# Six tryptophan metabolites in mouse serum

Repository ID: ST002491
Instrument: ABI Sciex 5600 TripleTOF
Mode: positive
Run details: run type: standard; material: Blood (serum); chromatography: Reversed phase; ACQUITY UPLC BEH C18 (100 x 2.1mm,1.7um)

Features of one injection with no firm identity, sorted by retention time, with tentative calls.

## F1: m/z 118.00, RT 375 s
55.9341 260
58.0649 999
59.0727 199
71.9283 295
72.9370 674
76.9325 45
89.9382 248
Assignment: Reads as inorganic or metal-containing ion. (p = 0.80)

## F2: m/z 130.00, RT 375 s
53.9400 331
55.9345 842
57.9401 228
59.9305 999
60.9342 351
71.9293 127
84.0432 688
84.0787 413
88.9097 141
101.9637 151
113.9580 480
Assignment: Reads as inorganic or metal-containing ion. (p = 0.80)

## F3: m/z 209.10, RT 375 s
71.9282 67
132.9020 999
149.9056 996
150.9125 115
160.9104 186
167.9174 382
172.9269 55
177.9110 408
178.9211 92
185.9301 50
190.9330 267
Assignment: Reads as inorganic or metal-containing ion. (p = 0.80)

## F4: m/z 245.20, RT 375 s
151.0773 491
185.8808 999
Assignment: Reads as inorganic or metal-containing ion. This scan alone may not settle the call. (p = 0.78)

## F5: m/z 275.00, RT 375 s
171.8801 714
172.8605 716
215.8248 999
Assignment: Reads as inorganic or metal-containing ion. This scan alone may not settle the call. (p = 0.78)

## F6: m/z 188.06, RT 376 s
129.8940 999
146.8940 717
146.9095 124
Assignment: Reads as inorganic or metal-containing ion. This scan alone may not settle the call. (p = 0.78)

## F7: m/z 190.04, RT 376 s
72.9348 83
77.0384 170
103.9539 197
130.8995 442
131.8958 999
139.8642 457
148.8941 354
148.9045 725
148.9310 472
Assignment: Reads as inorganic or metal-containing ion. (p = 0.80)

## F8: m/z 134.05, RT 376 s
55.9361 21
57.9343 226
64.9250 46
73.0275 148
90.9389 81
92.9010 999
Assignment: Reads as inorganic or metal-containing ion. This scan alone may not settle the call. (p = 0.78)

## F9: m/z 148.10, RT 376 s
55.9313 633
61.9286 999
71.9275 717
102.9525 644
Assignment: Reads as inorganic or metal-containing ion. This scan alone may not settle the call. (p = 0.78)

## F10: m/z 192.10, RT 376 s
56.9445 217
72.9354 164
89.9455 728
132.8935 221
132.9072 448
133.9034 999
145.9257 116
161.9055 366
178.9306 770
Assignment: Reads as inorganic or metal-containing ion. This scan alone may not settle the call. (p = 0.78)

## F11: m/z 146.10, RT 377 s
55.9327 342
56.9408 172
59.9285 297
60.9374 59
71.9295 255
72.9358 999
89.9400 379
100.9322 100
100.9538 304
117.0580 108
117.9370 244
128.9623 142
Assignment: Reads as inorganic or metal-containing ion. (p = 0.80)

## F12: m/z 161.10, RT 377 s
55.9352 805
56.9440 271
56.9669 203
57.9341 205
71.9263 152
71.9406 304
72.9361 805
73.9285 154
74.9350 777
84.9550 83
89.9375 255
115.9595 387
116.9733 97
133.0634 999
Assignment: Reads as inorganic or metal-containing ion. This scan alone may not settle the call. (p = 0.78)

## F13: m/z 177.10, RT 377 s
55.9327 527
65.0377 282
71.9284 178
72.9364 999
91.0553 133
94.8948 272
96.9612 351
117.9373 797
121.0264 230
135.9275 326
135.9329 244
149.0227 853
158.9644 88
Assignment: Reads as inorganic or metal-containing ion. This scan alone may not settle the call. (p = 0.78)

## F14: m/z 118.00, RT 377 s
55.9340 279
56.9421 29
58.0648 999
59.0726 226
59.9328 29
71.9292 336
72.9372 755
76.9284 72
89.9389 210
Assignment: Reads as inorganic or metal-containing ion. (p = 0.80)

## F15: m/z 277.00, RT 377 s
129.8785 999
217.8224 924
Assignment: Reads as inorganic or metal-containing ion. This scan alone may not settle the call. (p = 0.78)

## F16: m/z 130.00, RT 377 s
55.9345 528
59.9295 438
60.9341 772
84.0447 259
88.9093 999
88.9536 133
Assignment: Reads as inorganic or metal-containing ion. (p = 0.80)

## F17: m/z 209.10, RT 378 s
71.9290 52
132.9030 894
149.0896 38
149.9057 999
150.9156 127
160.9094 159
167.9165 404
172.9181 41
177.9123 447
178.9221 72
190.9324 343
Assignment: Reads as inorganic or metal-containing ion. (p = 0.80)

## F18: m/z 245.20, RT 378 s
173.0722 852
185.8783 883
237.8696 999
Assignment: Reads as inorganic or metal-containing ion. This scan alone may not settle the call. (p = 0.78)

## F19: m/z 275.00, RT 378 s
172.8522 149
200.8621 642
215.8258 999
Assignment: Reads as inorganic or metal-containing ion. This scan alone may not settle the call. (p = 0.78)
